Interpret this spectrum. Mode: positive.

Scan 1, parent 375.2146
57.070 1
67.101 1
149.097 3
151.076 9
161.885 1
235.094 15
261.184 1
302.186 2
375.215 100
Peaks explained: 235.094 C11H16NaO4+, 151.076 C9H11O2+, 149.097 C10H13O+. C20H32NaO5+; most likely C20H32O5 as [M+Na]+. No structure assigned. (p = 0.72). It comes off at 5.3 min.
Chance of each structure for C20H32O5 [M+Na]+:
  Thromboxane A2, CCCCCC(O)C=CC1OC2CC(O2)C1CC=CCCCC(=O)O 0.13
  not listed 0.87
